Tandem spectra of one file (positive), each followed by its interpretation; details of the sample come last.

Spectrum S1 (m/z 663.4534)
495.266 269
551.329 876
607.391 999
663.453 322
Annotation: [M+H]+ of C42H63O4P, probably Tris(2,4-di-tert-butylphenyl)phosphate, CC(C)(C)c1ccc(OP(=O)(Oc2ccc(C(C)(C)C)cc2C(C)(C)C)Oc2ccc(C(C)(C)C)cc2C(C)(C)C)c(C(C)(C)C)c1. Likely class: Organic phosphoric acids and derivatives. RT = 1225 s.
Peak assignments: 663.453 = precursor; 607.391 = C38H56O4P+ (C4H8 lost); 551.329 = C34H48O4P+; 495.266 = C30H40O4P+
Structure candidates for C42H63O4P [M+H]+, most likely first: Tris(2,4-di-tert-butylphenyl)phosphate, CC(C)(C)c1ccc(OP(=O)(Oc2ccc(C(C)(C)C)cc2C(C)(C)C)Oc2ccc(C(C)(C)C)cc2C(C)(C)C)c(C(C)(C)C)c1 78%; not listed 22%

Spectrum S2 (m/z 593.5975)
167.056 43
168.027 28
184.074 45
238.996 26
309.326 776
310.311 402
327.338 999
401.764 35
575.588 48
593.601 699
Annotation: Likely CCCCCCCCCCCCCCCCCC(=O)NCCNC(=O)CCCCCCCCCCCCCCCCC or a close isomer (C38H76N2O2, [M+H]+). RT = 1225 s.
Peak assignments: 593.601 = precursor; 575.588 = C38H75N2O+ (H2O lost); 327.338 = C20H43N2O+; 310.311 = C20H40NO+; 309.326 = C20H41N2+
Structure candidates for C38H76N2O2 [M+H]+, most likely first: CCCCCCCCCCCCCCCCCC(=O)NCCNC(=O)CCCCCCCCCCCCCCCCC 72%; not listed 28%

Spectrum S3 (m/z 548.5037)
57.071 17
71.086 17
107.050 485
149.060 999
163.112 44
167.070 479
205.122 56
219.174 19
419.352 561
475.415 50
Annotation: Likely Irganox 1076, CCCCCCCCCCCCCCCCCCOC(=O)CCc1cc(C(C)(C)C)c(O)c(C(C)(C)C)c1 or a close isomer (C35H62O3, [M+NH4]+). Likely class: Fatty Acyls. RT = 1227 s.
Peak assignments: 475.415 = C31H55O3+ (C4H11N lost); 419.352 = C27H47O3+; 205.122 = C13H17O2+; 167.070 = C9H11O3+; 163.112 = C11H15O+; 149.060 = C9H9O2+; 107.050 = C7H7O+
Structure candidates for C35H62O3 [M+NH4]+, most likely first: Irganox 1076, CCCCCCCCCCCCCCCCCCOC(=O)CCc1cc(C(C)(C)C)c(O)c(C(C)(C)C)c1 73%; octadecyl 3-(2,3-ditert-butyl-4-hydroxyphenyl)propanoate, CCCCCCCCCCCCCCCCCCOC(=O)CCc1ccc(O)c(C(C)(C)C)c1C(C)(C)C 5%; not listed 22%

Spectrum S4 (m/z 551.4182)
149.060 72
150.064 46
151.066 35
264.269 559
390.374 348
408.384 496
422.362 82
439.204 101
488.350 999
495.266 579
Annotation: Ion formula probably C28H60N2O6P+. RT = 1227 s.
Peak assignments: 488.350 = C26H51NO5P+ (C2H9NO lost); 408.384 = C26H50NO2+; 390.374 = C26H48NO+; 264.269 = C18H34N+; 149.060 = C9H9O2+

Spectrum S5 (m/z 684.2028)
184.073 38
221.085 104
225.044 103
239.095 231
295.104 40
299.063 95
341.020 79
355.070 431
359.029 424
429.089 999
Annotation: Reads as siloxane background ion. RT = 1228 s

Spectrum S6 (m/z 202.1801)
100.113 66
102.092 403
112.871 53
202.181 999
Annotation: Likely formula C11H23NO2 ([M+H]+, ion C11H24NO2+). RT = 1228 s.
Peak assignments: 202.181 = precursor; 102.092 = C5H12NO+; 100.113 = C6H14N+
Structure candidates for C11H23NO2 [M+H]+, most likely first: 4-Hydroxy-1-(2-hydroxyethyl)-2,2,6,6-tetramethylpiperidine, CC1(C)CC(O)CC(C)(C)N1CCO 12%; not listed 88%

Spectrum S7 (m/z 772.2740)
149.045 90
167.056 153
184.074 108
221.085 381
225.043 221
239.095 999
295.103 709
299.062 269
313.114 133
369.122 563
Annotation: Reads as siloxane background ion. RT = 1229 s

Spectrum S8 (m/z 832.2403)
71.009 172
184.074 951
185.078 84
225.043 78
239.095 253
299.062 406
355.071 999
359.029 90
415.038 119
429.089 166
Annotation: Reads as siloxane background ion. RT = 1229 s

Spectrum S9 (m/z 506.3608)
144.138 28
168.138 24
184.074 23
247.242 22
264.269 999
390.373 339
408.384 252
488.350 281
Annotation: Likely the lipid CerP 26:1;O2 (C26H52NO6P, [M+H]+). RT = 1232 s.
Peak assignments: 488.350 = C26H51NO5P+ (H2O lost); 408.384 = C26H50NO2+ (H3PO4 lost); 264.269 = C18H34N+

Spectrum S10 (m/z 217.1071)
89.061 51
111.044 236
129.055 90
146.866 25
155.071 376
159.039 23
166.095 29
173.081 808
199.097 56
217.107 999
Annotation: Ion formula C10H17O5+; adduct and structure open. This scan alone may not settle the call. RT = 1234 s.
Peak assignments: 217.107 = precursor; 199.097 = C10H15O4+ (H2O lost); 173.081 = C8H13O4+ (C2H4O lost); 155.071 = C8H11O3+ (C2H6O2 lost); 129.055 = C6H9O3+ (C4H8O2 lost); 111.044 = C6H7O2+; 89.061 = C4H9O2+

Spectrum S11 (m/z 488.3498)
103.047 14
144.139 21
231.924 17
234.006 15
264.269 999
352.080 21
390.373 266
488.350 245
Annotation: Likely the lipid CerP 26:1;O2 (C26H52NO6P, [M+H-H2O]+). RT = 1234 s.
Peak assignments: 488.350 = precursor; 390.373 = C26H48NO+ (H3PO4 lost); 264.269 = C18H34N+

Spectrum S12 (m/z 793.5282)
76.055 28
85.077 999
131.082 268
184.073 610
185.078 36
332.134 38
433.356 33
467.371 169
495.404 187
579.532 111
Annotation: Small ions: 131.082 C5H11N2O2+, 85.077 C4H9N2+. No confident formula. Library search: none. RT = 1235 s

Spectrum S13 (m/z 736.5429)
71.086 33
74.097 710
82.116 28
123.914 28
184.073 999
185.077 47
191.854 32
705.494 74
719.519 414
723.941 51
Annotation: Precursor loses NH3 to 719.519. Small ions: 74.097 C4H12N+. Candidate ion formulas, none certain: C39H75N3NaO8+ (81% of fragment height). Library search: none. RT = 1236 s

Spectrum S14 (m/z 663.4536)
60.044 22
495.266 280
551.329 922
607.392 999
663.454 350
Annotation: [M+H]+ of C42H63O4P, probably Tris(2,4-di-tert-butylphenyl)phosphate, CC(C)(C)c1ccc(OP(=O)(Oc2ccc(C(C)(C)C)cc2C(C)(C)C)Oc2ccc(C(C)(C)C)cc2C(C)(C)C)c(C(C)(C)C)c1. Likely class: Organic phosphoric acids and derivatives. RT = 1236 s.
Peak assignments: 663.454 = precursor; 607.392 = C38H56O4P+ (C4H8 lost); 551.329 = C34H48O4P+; 495.266 = C30H40O4P+
Structure candidates for C42H63O4P [M+H]+, most likely first: Tris(2,4-di-tert-butylphenyl)phosphate, CC(C)(C)c1ccc(OP(=O)(Oc2ccc(C(C)(C)C)cc2C(C)(C)C)Oc2ccc(C(C)(C)C)cc2C(C)(C)C)c(C(C)(C)C)c1 78%; not listed 22%

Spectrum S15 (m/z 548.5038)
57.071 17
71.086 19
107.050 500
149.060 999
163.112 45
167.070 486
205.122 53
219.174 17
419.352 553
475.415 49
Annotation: Likely Irganox 1076, CCCCCCCCCCCCCCCCCCOC(=O)CCc1cc(C(C)(C)C)c(O)c(C(C)(C)C)c1 or a close isomer (C35H62O3, [M+NH4]+). Likely class: Fatty Acyls. RT = 1238 s.
Peak assignments: 475.415 = C31H55O3+ (C4H11N lost); 419.352 = C27H47O3+; 205.122 = C13H17O2+; 167.070 = C9H11O3+; 163.112 = C11H15O+; 149.060 = C9H9O2+; 107.050 = C7H7O+
Structure candidates for C35H62O3 [M+NH4]+, most likely first: Irganox 1076, CCCCCCCCCCCCCCCCCCOC(=O)CCc1cc(C(C)(C)C)c(O)c(C(C)(C)C)c1 73%; octadecyl 3-(2,3-ditert-butyl-4-hydroxyphenyl)propanoate, CCCCCCCCCCCCCCCCCCOC(=O)CCc1ccc(O)c(C(C)(C)C)c1C(C)(C)C 5%; not listed 22%

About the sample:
Mass spectrometer: Q Exactive
Study design: LC-MS/MS data from mouse whole brain lipid extracts and lipid standard mixes were acquired to support FDR-controlled metabolite annotation for imaging mass spectrometry. The runs differ mainly in collision energy and sample type (brain extract vs standard mix).
Sample: material: lipid standard mix; run type: standard; method: reverse phase LC, Q Exactive, positive mode
Title: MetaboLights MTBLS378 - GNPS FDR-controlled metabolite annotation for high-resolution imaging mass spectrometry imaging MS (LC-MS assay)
